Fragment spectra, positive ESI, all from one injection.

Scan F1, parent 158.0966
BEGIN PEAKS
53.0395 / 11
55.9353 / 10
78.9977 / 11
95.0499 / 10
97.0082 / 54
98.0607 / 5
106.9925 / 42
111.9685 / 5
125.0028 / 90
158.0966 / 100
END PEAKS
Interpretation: No annotation. Elutes at 98 s.

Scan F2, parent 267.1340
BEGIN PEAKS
60.0452 / 10 = C2H6NO+
67.0551 / 8 = C5H7+
67.9954 / 4
84.0815 / 74 = C5H10N+
85.0656 / 9 = C5H9O+
86.0969 / 4 = C5H12N+
96.0450 / 20 = C5H6NO+
126.0917 / 10 = C7H12NO+
130.0865 / 20 = C6H12NO2+
267.1341 / 100 = C13H19N2O4+ (precursor)
END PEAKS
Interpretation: Likely formula C13H18N2O4 ([M+H]+, ion C13H19N2O4+). Class: Carboxylic acids and derivatives. Estimated probability 0.73. Elutes at 98 s.
Candidates for C13H18N2O4 [M+H]+, with the chance of each: 12% CC(=O)NC(CCCCn1ccc(=O)cc1)C(=O)O (in silico); 3% CC(=O)NC(CCCC[n+]1cccc(O)c1)C(=O)[O-] (in silico); 85% not listed

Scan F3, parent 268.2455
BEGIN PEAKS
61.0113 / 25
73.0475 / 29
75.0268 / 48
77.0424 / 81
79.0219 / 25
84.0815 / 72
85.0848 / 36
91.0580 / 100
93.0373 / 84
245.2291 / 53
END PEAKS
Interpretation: Not annotated. Elutes at 97 s.

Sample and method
Mass spectrometer: Q Exactive
Preparation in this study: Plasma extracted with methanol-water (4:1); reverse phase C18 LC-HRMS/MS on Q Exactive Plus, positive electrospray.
Run type: pooled QC
Method: C18 positive, Q Exactive Plus
Dataset: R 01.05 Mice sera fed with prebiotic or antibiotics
